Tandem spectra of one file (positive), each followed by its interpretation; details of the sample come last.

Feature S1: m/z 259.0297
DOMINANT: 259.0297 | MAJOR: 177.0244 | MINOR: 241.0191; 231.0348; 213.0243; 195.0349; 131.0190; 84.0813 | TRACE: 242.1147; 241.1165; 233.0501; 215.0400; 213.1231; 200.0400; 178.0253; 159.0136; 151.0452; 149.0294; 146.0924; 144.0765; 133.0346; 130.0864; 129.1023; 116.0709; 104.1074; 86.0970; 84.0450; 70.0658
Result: Losses from the precursor: H2O to 241.0191, CO to 231.0348, CO2 to 215.0400, CH2O2 to 213.0243. No formula scored well. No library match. Retention 0.4 min.

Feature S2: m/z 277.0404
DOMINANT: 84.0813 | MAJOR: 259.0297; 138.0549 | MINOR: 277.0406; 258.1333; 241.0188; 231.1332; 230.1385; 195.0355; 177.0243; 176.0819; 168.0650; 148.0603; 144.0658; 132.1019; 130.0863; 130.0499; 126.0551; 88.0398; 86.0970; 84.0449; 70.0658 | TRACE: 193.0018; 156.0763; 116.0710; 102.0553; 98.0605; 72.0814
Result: Losses from the precursor: H2O to 259.0297, 2 H2O to 241.0188. By mass alone: 84.0449 C4H6NO+, 72.0814 C4H10N+, 70.0658 C4H8N+. Ranked ion formulas (unconfirmed): C9H14N2O4PS+, score 0.23. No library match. Retention 0.4 min.

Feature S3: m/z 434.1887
DOMINANT: 434.1887 [C17H32N5O4S2+ (precursor)] | MAJOR: 169.0971 [C8H13N2O2+] | MINOR: 323.1566 [C12H27N4O2S2+]; 201.0692 [C8H13N2O2S+]; 127.0867 [C6H11N2O+]; 72.0814 [C4H10N+] | TRACE: 417.1599; 416.1782 [C17H30N5O3S2+ (loss of H2O)]; 392.1781 [C15H30N5O3S2+ (loss of C2H2O)]; 375.1485; 374.1674 [C15H28N5O2S2+ (loss of C2H4O2)]; 306.1300 [C12H24N3O2S2+]; 304.1139; 272.1427 [C12H22N3O2S+]; 266.0986; 257.1971 [C12H25N4O2+]; 240.1704 [C12H22N3O2+]; 235.0565; 215.0847 [C9H15N2O2S+]; 183.1126 [C9H15N2O2+]; 159.0588 [C6H11N2OS+]; 151.0865 [C8H11N2O+]; 129.1389 [C7H17N2+]; 112.1124 [C7H14N+]; 112.0396 [C5H6NO2+]; 110.0966 [C7H12N+]; 84.0813 [C5H10N+]; 70.0658 [C4H8N+]
Result: C17H32N5O4S2+; most likely C17H31N5O4S2 as [M+H]+. No structure assigned. Likely class: Carboxylic acids and derivatives. Retention 0.4 min.

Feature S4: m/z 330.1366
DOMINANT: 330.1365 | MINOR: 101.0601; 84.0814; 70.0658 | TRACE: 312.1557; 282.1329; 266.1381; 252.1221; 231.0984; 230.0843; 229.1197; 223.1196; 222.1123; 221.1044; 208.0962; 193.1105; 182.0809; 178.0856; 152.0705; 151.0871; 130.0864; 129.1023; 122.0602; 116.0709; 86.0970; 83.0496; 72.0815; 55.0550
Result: By mass alone: 151.0871 C8H11N2O+, 130.0864 C6H12NO2+, 129.1023 C6H13N2O+, 122.0602 C7H8NO+, 116.0709 C5H10NO2+, 101.0601 C5H9O2+, 86.0970 C5H12N+, 84.0814 C5H10N+, 83.0496 C5H7O+, 72.0815 C4H10N+, 70.0658 C4H8N+. Ranked ion formulas (unconfirmed): C15H24NO5S+, score 0.30. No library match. Retention 0.4 min.

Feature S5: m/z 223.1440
DOMINANT: 223.1438 [C12H19N2O2+ (precursor)]; 123.0918 [C7H11N2+]; 101.0601 [C5H9O2+] | MAJOR: 55.0550 [C4H7+] | MINOR: 205.0970; 124.0758 [C7H10NO+ (loss of C5H9NO)]; 84.0814 [C5H10N+]; 83.0497 [C5H7O+] | TRACE: 178.0862; 178.0719; 176.0721; 162.1278; 156.1018 [C8H14NO2+ (loss of C4H5N)]; 138.0912; 130.0862; 128.1071 [C7H14NO+ (loss of C5H5NO)]; 128.0707; 124.0393; 123.0556 [C6H7N2O+]; 122.0601 [C7H8NO+]; 106.0654 [C7H8N+]; 102.0635; 86.0969 [C5H12N+]; 72.0814; 70.0658 [C4H8N+]; 61.0115; 59.0499 [C3H7O+]; 56.0503
Result: Tentative composition C12H19N2O2+. Retention 0.4 min.

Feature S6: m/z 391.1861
DOMINANT: 196.0968 [C10H14NO3+] | MINOR: 96.0448 [C5H6NO+]; 84.0813 [C5H10N+] | TRACE: 391.1861 [C20H27N2O6+ (precursor)]; 197.1000; 156.0765; 149.0235; 147.1133; 130.0863 [C6H12NO2+]; 129.1024 [C6H13N2O+]; 128.0709 [C6H10NO2+]; 116.0707 [C5H10NO2+]; 110.0716; 101.0601 [C5H9O2+]; 86.0971 [C5H12N+]; 84.0449; 82.0654; 81.0342; 72.0814; 70.0658 [C4H8N+]; 55.0550
Result: Tentative composition C20H27N2O6+. Retention 0.4 min.

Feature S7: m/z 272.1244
DOMINANT: 272.1245 [C11H18N3O5+ (precursor)]; 122.0714 [C6H8N3+]; 84.0813 [C5H10N+] | MAJOR: 133.0318; 130.0863 [C6H12NO2+]; 70.0658 [C4H8N+] | MINOR: 254.1131 [C11H16N3O4+ (loss of H2O)]; 242.1133 [C10H16N3O4+ (loss of CH2O)]; 236.1051; 226.1211; 212.1036 [C9H14N3O3+ (loss of C2H4O2)]; 210.0880 [C9H12N3O3+ (loss of C2H6O2)]; 191.0395; 158.0925 [C6H12N3O2+]; 128.0707 [C6H10NO2+]; 116.0709 [C5H10NO2+]; 100.0762 [C5H10NO+]; 89.0424; 86.0969 [C5H12N+]; 81.0453 [C4H5N2+]; 72.0815 [C4H10N+] | TRACE: 255.0348; 227.1386; 175.1196; 110.0715 [C5H8N3+]; 101.0603 [C5H9O2+]; 87.0268; 84.0449 [C4H6NO+]
Result: C11H18N3O5+; most likely C11H17N3O5 as [M+H]+. No structure assigned. Retention 0.4 min.

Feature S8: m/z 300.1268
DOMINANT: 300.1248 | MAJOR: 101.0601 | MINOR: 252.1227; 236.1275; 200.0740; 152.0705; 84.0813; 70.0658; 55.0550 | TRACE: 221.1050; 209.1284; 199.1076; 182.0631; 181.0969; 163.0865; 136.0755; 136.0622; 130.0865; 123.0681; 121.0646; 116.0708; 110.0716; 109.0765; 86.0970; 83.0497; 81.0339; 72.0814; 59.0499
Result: By mass alone: 136.0622 C5H6N5+, 130.0865 C6H12NO2+, 116.0708 C5H10NO2+, 110.0716 C5H8N3+, 109.0765 C6H9N2+, 101.0601 C5H9O2+, 86.0970 C5H12N+, 84.0813 C5H10N+, 83.0497 C5H7O+, 81.0339 C5H5O+, 72.0814 C4H10N+, 70.0658 C4H8N+. Ranked ion formulas (unconfirmed): C14H22NO4S+, score 0.14. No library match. Retention 0.4 min.

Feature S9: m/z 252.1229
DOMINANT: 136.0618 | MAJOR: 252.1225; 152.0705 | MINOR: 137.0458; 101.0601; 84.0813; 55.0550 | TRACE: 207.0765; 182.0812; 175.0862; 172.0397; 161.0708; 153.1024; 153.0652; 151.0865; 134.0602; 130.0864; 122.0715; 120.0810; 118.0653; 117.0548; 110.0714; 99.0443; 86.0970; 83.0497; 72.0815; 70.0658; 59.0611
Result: Ion formula C13H18NO4+; adduct and structure open. Retention 0.4 min.

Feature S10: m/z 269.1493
DOMINANT: 269.1497 [C13H21N2O4+ (precursor)] | MAJOR: 136.0618; 110.0715; 84.0813 [C5H10N+] | MINOR: 211.1075 [C10H15N2O3+ (loss of C3H6O)]; 169.0971 [C8H13N2O2+]; 152.0705 [C8H10NO2+]; 130.0863 [C6H12NO2+]; 101.0601 [C5H9O2+]; 70.0658 [C4H8N+] | TRACE: 252.1217; 251.1410; 223.1079 [C11H15N2O3+ (loss of C2H6O)]; 210.1124 [C11H16NO3+ (loss of C2H5NO)]; 192.1012; 190.0858 [C11H12NO2+ (loss of C2H9NO2)]; 182.0808 [C9H12NO3+ (loss of C4H9NO)]; 170.0810 [C8H12NO3+ (loss of C5H9NO)]; 156.0770; 152.0569; 151.0866 [C8H11N2O+]; 136.0756 [C8H10NO+]; 126.0917 [C7H12NO+]; 122.0714; 69.0454 [C3H5N2+]; 60.0452 [C2H6NO+]; 56.0502 [C3H6N+]; 55.0550 [C4H7+]
Result: Tentative composition C13H21N2O4+. Retention 0.4 min.

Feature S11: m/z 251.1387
DOMINANT: 251.1401 [C13H19N2O3+ (precursor)] | MAJOR: 152.0705 [C8H10NO2+ (loss of C5H9NO)]; 136.0618; 84.0813 [C5H10N+] | MINOR: 175.0867 [C10H11N2O+ (loss of C3H8O2)]; 151.0864 [C8H11N2O+]; 130.0864 [C6H12NO2+]; 122.0714; 101.0601 [C5H9O2+]; 70.0658 [C4H8N+]; 59.0612 [C2H7N2+]; 55.0550 [C4H7+] | TRACE: 232.1540; 150.0910 [C9H12NO+]; 150.0566; 134.0606 [C8H8NO+]; 133.0759 [C8H9N2+]; 122.0603 [C7H8NO+]; 117.0549 [C5H9O3+]; 116.0708 [C5H10NO2+]; 110.0715; 100.0762 [C5H10NO+]; 86.0969 [C5H12N+]; 84.0448 [C4H6NO+]; 83.0496 [C5H7O+]; 81.0453 [C4H5N2+]; 74.0607 [C3H8NO+]; 72.0814 [C4H10N+]
Result: Tentative composition C13H19N2O3+. Retention 0.5 min.

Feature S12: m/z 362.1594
DOMINANT: 362.1597 [C19H24NO6+ (precursor)] | MINOR: 301.1305 [C17H19NO4+•]; 262.1076 [C14H16NO4+]; 86.0969 [C5H12N+]; 84.0813 [C5H10N+] | TRACE: 302.1377; 300.1220; 215.1389; 202.0864 [C12H12NO2+]; 201.1230; 201.0788 [C12H11NO2+•]; 187.1435; 152.0566 [C4H10NO5+]; 136.0618; 130.0864 [C6H12NO2+]; 130.0500 [C5H8NO3+]; 129.1025; 118.0864 [C5H12NO2+]; 116.0710 [C5H10NO2+]; 110.0715; 102.0555 [C4H8NO2+]; 101.0600 [C5H9O2+]; 84.0448 [C4H6NO+]; 83.0496 [C5H7O+]; 74.0605 [C3H8NO+]; 72.0813 [C4H10N+]; 70.0658 [C4H8N+]; 55.0551 [C4H7+]
Result: Tentative composition C19H24NO6+. A better scan would help confirm this. Retention 0.5 min.

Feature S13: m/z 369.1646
DOMINANT: 84.0813 [C5H10N+] | MAJOR: 369.1660 [C17H25N2O7+ (precursor)]; 130.0864 [C6H12NO2+]; 122.0713 | MINOR: 351.1569 [C17H23N2O6+ (loss of H2O)]; 116.0709 [C5H10NO2+]; 110.0717; 70.0658 [C4H8N+] | TRACE: 323.1588; 241.1179 [C11H17N2O4+]; 206.0809 [C11H12NO3+]; 195.1119; 192.1017 [C11H14NO2+]; 178.0860 [C10H12NO2+]; 156.0771; 147.1126 [C6H15N2O2+]; 136.0755 [C8H10NO+]; 134.0968 [C9H12N+]; 129.1024 [C6H13N2O+]; 128.0706 [C6H10NO2+]; 127.0392 [C6H7O3+]; 126.0915 [C7H12NO+]; 86.0970 [C5H12N+]; 85.0848; 84.0449 [C4H6NO+]; 82.0653 [C5H8N+]; 81.0340 [C5H5O+]; 72.0815 [C4H10N+]
Result: Tentative composition C17H25N2O7+. This spectrum alone may not be enough to confirm it. Retention 0.5 min.

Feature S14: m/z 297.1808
DOMINANT: 297.1803 [C15H25N2O4+ (precursor)] | MINOR: 84.0813 [C5H10N+] | TRACE: 279.1346; 278.1482; 207.1116; 206.1181 [C12H16NO2+ (loss of C3H9NO2)]; 197.1283 [C10H17N2O2+]; 182.0804; 179.1174 [C10H15N2O+]; 166.0609; 165.0543 [C9H9O3+]; 164.1060; 164.0705 [C9H10NO2+]; 163.0864 [C9H11N2O+]; 136.0758 [C8H10NO+]; 134.0604 [C8H8NO+]; 130.0864 [C6H12NO2+]; 120.0811 [C8H10N+]; 118.0652 [C8H8N+]; 116.0709 [C5H10NO2+]; 110.0714; 101.0601 [C5H9O2+]; 100.0760 [C5H10NO+]; 86.0970 [C5H12N+]; 83.0498 [C5H7O+]; 72.0814 [C4H10N+]; 70.0658 [C4H8N+]; 55.0550 [C4H7+]
Result: Tentative composition C15H25N2O4+. This spectrum alone may not be enough to confirm it. Retention 0.5 min.

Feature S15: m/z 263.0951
DOMINANT: 263.0961 [C12H15N4OS+ (precursor)] | MINOR: 84.0813 [C5H10N+] | TRACE: 245.0889; 233.0852 [C11H13N4S+ (loss of CH2O)]; 232.0776 [C11H12N4S+•]; 228.1225; 217.0971; 200.1275; 190.0719; 163.0862 [C9H11N2O+]; 152.0704 [C6H8N4O+•]; 149.0820 [C7H9N4+]; 147.1127; 136.0758 [C8H10NO+]; 130.0865; 120.0811 [C8H10N+]; 116.0708; 115.0213 [C5H7OS+]; 112.0757 [C6H10NO+]; 104.0533 [C4H10NS+]; 101.0602; 100.0759 [C5H10NO+]; 86.0969; 84.0450 [C4H6NO+]; 72.0815 [C4H10N+]; 70.0658 [C4H8N+]; 56.0503 [C3H6N+]; 55.0550 [C4H7+]
Result: Likely Thiochrome, CC1=C(CCO)SC2=Nc3nc(C)ncc3CN21 (C12H14N4OS, [M+H]+). A better scan would help confirm this. Retention 0.5 min.
Ranked candidates for C12H14N4OS [M+H]+: Thiochrome, CC1=C(CCO)SC2=Nc3nc(C)ncc3CN21: 0.82; other: 0.18

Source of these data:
Organism: Rattus norvegicus
Acquired on: Q Exactive
Run details: material: feces; latitude and longitude as deposited: 42.06 N, 87.67 W; strain: Sprague Dawley; time: time point 1; method: C18 reverse phase, positive mode, Q Exactive; treatment: prebiotic diet (GOS and polydextrose); extract: methanol-water methanol-water (1:1)
Title: ONR Primary - Stool and Plasma
Accession: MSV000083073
